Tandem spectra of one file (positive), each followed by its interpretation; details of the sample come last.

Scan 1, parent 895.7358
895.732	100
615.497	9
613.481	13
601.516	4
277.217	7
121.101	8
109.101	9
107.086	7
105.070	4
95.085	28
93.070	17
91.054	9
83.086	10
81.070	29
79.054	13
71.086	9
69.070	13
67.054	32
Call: Ion formula probably C55H100NaO7+. It comes off at 4.4 min.
Annotated peaks: 895.732 precursor; 121.101 C9H13+; 109.101 C8H13+; 107.086 C8H11+; 105.070 C8H9+; 95.085 C7H11+; 93.070 C7H9+; 91.054 C7H7+; 83.086 C6H11+; 81.070 C6H9+; 79.054 C6H7+; 71.086 C5H11+; 69.070 C5H9+; 67.054 C5H7+

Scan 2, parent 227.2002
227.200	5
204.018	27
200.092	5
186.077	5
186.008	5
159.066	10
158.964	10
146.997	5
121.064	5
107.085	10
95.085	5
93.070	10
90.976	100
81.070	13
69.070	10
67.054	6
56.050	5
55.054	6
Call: Ion C14H27O2+, likely [M+H]+ of C14H26O2; structure open. Much of the strong signal is not assigned to this ion. It comes off at 4.4 min.

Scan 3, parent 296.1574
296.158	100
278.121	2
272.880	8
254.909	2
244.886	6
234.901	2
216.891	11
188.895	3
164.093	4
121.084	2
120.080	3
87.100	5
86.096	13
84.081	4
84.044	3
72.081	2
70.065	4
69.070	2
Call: Composition C12H23N3NaO4+; not identified further. Another ion of the same compound would help confirm this. It comes off at 1.4 min.

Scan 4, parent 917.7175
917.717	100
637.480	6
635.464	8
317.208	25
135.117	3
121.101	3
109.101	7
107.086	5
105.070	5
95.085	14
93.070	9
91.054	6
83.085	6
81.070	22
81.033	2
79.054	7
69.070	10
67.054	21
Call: Ion formula probably C57H98NaO7+. It comes off at 3.9 min.
Annotated peaks: 917.717 precursor; 317.208 C18H30NaO3+; 135.117 C10H15+; 121.101 C9H13+; 109.101 C8H13+; 107.086 C8H11+; 105.070 C8H9+; 95.085 C7H11+; 93.070 C7H9+; 91.054 C7H7+; 83.085 C6H11+; 81.070 C6H9+; 81.033 C5H5O+; 79.054 C6H7+; 69.070 C5H9+; 67.054 C5H7+

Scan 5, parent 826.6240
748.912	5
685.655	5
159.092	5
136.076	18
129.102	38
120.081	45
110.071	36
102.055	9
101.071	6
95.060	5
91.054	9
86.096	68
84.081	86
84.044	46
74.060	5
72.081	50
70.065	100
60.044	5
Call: By mass alone: 159.092 C10H11N2+, 136.076 C8H10NO+, 129.102 C6H13N2O+, 120.081 C8H10N+, 110.071 C5H8N3+, 102.055 C4H8NO2+, 101.071 C4H9N2O+, 95.060 C5H7N2+, 91.054 C7H7+, 86.096 C5H12N+, 84.081 C5H10N+, 84.044 C4H6NO+, 74.060 C3H8NO+, 72.081 C4H10N+, 70.065 C4H8N+. Formula: undetermined. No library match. It comes off at 6.0 min.

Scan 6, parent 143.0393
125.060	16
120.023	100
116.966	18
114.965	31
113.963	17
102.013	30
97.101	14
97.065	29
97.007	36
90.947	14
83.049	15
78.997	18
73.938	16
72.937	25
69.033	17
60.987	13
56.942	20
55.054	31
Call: By mass alone: 97.065 C6H9O+, 83.049 C5H7O+, 69.033 C4H5O+. Formula: undetermined. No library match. It comes off at 7.5 min.

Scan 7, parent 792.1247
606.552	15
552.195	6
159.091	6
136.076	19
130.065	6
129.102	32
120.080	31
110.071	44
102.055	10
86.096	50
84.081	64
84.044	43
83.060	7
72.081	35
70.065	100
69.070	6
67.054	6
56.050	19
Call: By mass alone: 159.091 C10H11N2+, 136.076 C8H10NO+, 130.065 C9H8N+, 129.102 C6H13N2O+, 120.080 C8H10N+, 110.071 C5H8N3+, 102.055 C4H8NO2+, 86.096 C5H12N+, 84.081 C5H10N+, 84.044 C4H6NO+, 83.060 C4H7N2+, 72.081 C4H10N+, 70.065 C4H8N+, 69.070 C5H9+, 67.054 C5H7+, 56.050 C3H6N+. Formula: undetermined. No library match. It comes off at 6.0 min.

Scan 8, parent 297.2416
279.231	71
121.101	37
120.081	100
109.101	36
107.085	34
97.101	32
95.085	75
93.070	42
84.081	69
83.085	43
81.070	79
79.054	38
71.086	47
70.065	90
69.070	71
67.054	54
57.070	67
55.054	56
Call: Precursor loses H2O to 279.231. By mass alone: 121.101 C9H13+, 109.101 C8H13+, 107.085 C8H11+, 97.101 C7H13+, 95.085 C7H11+, 93.070 C7H9+, 84.081 C5H10N+, 83.085 C6H11+, 81.070 C6H9+, 79.054 C6H7+, 71.086 C5H11+, 70.065 C4H8N+, 69.070 C5H9+, 67.054 C5H7+, 57.070 C4H9+, 55.054 C4H7+. Formula: undetermined. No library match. It comes off at 1.7 min.

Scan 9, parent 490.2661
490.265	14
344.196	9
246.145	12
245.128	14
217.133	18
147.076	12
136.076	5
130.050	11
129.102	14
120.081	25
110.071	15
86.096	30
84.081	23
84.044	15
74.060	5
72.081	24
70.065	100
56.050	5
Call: Ion C24H36N5O6+, likely [M+H]+ of C24H35N5O6; structure open. Class: Polypeptides. A better scan would help confirm this. It comes off at 2.2 min.
Ranked candidates for C24H35N5O6 [M+H]+: CC(C)C(NC(=O)C(Cc1ccccc1)NC(=O)C1CCCN1)C(=O)NC(CCC(N)=O)C(=O)O (in silico), p=18%; not listed, p=82%
Annotated peaks: 490.265 precursor; 344.196 C19H26N3O3+ (C5H10N2O3 lost); 246.145 C10H20N3O4+; 245.128 C14H17N2O2+; 217.133 C13H17N2O+; 147.076 C5H11N2O3+; 136.076 C8H10NO+; 130.050 C5H8NO3+; 129.102 C6H13N2O+; 120.081 C8H10N+; 110.071 C5H8N3+; 86.096 C5H12N+; 84.081 C5H10N+; 84.044 C4H6NO+; 74.060 C3H8NO+; 72.081 C4H10N+; 70.065 C4H8N+; 56.050 C3H6N+

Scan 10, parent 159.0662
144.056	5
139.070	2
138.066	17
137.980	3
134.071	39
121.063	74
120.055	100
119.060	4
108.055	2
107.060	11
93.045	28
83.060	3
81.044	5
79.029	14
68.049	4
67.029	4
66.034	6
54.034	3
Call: Ion formula probably C8H7N4+. Another ion of the same compound would help confirm this. It comes off at 4.7 min.
Annotated peaks: 120.055 C6H6N3+ (C2HN lost); 93.045 C5H5N2+ (C3H2N2 lost); 81.044 C4H5N2+ (C4H2N2 lost); 79.029 C4H3N2+ (C4H4N2 lost); 66.034 C4H4N+ (C4H3N3 lost)

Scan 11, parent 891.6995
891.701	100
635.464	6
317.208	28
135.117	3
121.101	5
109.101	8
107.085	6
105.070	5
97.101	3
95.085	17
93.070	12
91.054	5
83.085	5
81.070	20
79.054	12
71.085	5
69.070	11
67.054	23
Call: Ion formula probably C55H96NaO7+. It comes off at 3.9 min.
Annotated peaks: 891.701 precursor; 635.464 C39H64NaO5+; 317.208 C18H30NaO3+; 135.117 C10H15+; 121.101 C9H13+; 109.101 C8H13+; 107.085 C8H11+; 105.070 C8H9+; 97.101 C7H13+; 95.085 C7H11+; 93.070 C7H9+; 91.054 C7H7+; 83.085 C6H11+; 81.070 C6H9+; 79.054 C6H7+; 71.085 C5H11+; 69.070 C5H9+; 67.054 C5H7+

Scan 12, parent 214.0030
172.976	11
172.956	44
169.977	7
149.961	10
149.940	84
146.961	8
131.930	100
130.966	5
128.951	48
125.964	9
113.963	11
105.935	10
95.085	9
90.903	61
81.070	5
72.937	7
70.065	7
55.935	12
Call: Likely inorganic or metal-containing ion. It comes off at 6.0 min.

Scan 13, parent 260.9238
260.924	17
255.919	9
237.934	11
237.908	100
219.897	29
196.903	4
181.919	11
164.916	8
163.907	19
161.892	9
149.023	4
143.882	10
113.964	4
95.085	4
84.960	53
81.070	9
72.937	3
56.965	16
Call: Likely inorganic or metal-containing ion. It comes off at 6.3 min.

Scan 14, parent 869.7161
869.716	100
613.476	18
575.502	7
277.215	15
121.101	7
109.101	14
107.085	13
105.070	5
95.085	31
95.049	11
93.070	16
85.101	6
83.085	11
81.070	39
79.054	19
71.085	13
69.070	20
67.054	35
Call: Ion formula probably C53H98NaO7+. It comes off at 4.6 min.
Annotated peaks: 869.716 precursor; 277.215 C18H29O2+; 121.101 C9H13+; 109.101 C8H13+; 107.085 C8H11+; 105.070 C8H9+; 95.085 C7H11+; 95.049 C6H7O+; 93.070 C7H9+; 85.101 C6H13+; 83.085 C6H11+; 81.070 C6H9+; 79.054 C6H7+; 71.085 C5H11+; 69.070 C5H9+; 67.054 C5H7+

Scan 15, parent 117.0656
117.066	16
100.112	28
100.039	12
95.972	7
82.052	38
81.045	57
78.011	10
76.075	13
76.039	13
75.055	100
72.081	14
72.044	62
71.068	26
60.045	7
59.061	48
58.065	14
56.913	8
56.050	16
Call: Ion C4H9N2O2+, likely [M+H]+ of C4H8N2O2; structure open. It comes off at 5.3 min.
Ranked candidates for C4H8N2O2 [M+H]+: CC(=O)NNC(C)=O, p=6%; N-Acetylglycinamide, CC(=O)NCC(N)=O, p=4%; not listed, p=90%
Annotated peaks: 117.066 precursor; 100.039 C4H6NO2+ (NH3 lost); 81.045 C4H5N2+ (2 H2O lost); 76.039 C2H6NO2+ (C2H3N lost); 75.055 C2H7N2O+ (C2H2O lost); 72.044 C3H6NO+ (CH3NO lost); 60.045 C2H6NO+ (C2H3NO lost); 59.061 C2H7N2+ (C2H2O2 lost); 58.065 C3H8N+ (CHNO2 lost); 56.050 C3H6N+ (CH3NO2 lost)

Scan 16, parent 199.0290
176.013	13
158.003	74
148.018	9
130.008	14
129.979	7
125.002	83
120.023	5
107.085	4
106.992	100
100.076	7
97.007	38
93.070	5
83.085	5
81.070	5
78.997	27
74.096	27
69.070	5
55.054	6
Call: By mass alone: 55.054 C4H7+. Formula: undetermined. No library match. It comes off at 6.2 min.

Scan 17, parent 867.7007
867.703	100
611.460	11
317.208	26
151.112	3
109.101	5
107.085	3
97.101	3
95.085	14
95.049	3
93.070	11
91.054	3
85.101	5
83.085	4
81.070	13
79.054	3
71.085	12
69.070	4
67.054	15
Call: Ion formula probably C53H96NaO7+. It comes off at 4.8 min.
Annotated peaks: 867.703 precursor; 317.208 C18H30NaO3+; 151.112 C10H15O+; 109.101 C8H13+; 107.085 C8H11+; 97.101 C7H13+; 95.085 C7H11+; 95.049 C6H7O+; 93.070 C7H9+; 91.054 C7H7+; 85.101 C6H13+; 83.085 C6H11+; 81.070 C6H9+; 79.054 C6H7+; 71.085 C5H11+; 69.070 C5H9+; 67.054 C5H7+

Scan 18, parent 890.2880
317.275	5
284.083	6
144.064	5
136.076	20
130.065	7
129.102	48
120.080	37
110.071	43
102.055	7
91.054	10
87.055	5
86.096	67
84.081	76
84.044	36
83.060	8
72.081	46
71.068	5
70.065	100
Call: By mass alone: 136.076 C8H10NO+, 130.065 C9H8N+, 129.102 C6H13N2O+, 120.080 C8H10N+, 110.071 C5H8N3+, 102.055 C4H8NO2+, 91.054 C7H7+, 86.096 C5H12N+, 84.081 C5H10N+, 84.044 C4H6NO+, 83.060 C4H7N2+, 72.081 C4H10N+, 70.065 C4H8N+. Formula: undetermined. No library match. It comes off at 6.0 min.

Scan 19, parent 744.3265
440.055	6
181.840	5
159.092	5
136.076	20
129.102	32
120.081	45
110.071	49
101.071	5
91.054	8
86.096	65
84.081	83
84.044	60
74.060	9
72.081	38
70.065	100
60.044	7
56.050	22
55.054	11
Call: By mass alone: 159.092 C10H11N2+, 136.076 C8H10NO+, 129.102 C6H13N2O+, 120.081 C8H10N+, 110.071 C5H8N3+, 101.071 C4H9N2O+, 91.054 C7H7+, 86.096 C5H12N+, 84.081 C5H10N+, 84.044 C4H6NO+, 74.060 C3H8NO+, 72.081 C4H10N+, 70.065 C4H8N+, 60.044 C2H6NO+, 56.050 C3H6N+, 55.054 C4H7+. Formula candidates: C44H46N3O8+ (score 0.12, explains 93%). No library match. It comes off at 5.9 min.

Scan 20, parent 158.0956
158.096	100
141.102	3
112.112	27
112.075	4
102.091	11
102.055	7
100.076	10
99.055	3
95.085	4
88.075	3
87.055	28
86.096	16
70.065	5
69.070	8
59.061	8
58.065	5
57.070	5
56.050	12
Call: By mass alone: 95.085 C7H11+, 70.065 C4H8N+, 69.070 C5H9+, 58.065 C3H8N+, 57.070 C4H9+, 56.050 C3H6N+. Formula: undetermined. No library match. It comes off at 4.5 min.

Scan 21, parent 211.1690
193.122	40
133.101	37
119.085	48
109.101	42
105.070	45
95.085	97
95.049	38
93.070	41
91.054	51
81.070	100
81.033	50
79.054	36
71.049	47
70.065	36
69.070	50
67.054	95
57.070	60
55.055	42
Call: By mass alone: 109.101 C8H13+, 95.085 C7H11+, 95.049 C6H7O+, 93.070 C7H9+, 81.070 C6H9+, 81.033 C5H5O+, 79.054 C6H7+, 71.049 C4H7O+, 69.070 C5H9+, 67.054 C5H7+, 57.070 C4H9+, 55.055 C4H7+. Formula: undetermined. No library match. It comes off at 1.6 min.

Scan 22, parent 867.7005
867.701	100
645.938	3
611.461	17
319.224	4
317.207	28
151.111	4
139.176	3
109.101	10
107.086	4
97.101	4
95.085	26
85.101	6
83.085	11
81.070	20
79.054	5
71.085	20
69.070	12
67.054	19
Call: Ion formula probably C53H96NaO7+. Class: Glycerolipids. It comes off at 5.3 min.
Annotated peaks: 867.701 precursor; 319.224 C18H32NaO3+; 151.111 C10H15O+; 109.101 C8H13+; 107.086 C8H11+; 97.101 C7H13+; 95.085 C7H11+; 85.101 C6H13+; 83.085 C6H11+; 81.070 C6H9+; 79.054 C6H7+; 71.085 C5H11+; 69.070 C5H9+; 67.054 C5H7+

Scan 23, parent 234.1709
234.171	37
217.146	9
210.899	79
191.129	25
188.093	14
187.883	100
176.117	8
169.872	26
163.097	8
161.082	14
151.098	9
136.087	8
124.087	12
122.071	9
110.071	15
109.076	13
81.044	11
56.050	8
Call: Ion formula probably C12H20N5+. Another ion of the same compound would help confirm this. Much of the strong signal is not assigned to this ion. It comes off at 5.4 min.

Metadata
Instrument: Q Exactive
Study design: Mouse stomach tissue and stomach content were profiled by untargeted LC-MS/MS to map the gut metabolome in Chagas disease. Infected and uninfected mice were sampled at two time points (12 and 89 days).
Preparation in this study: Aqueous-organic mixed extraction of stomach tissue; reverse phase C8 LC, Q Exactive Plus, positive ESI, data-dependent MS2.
This injection: run type: pooled QC; method: C8 reverse phase, positive ESI, Q Exactive Plus, ddMS2
Dataset: Mice GIMap Stomach Positive
MassIVE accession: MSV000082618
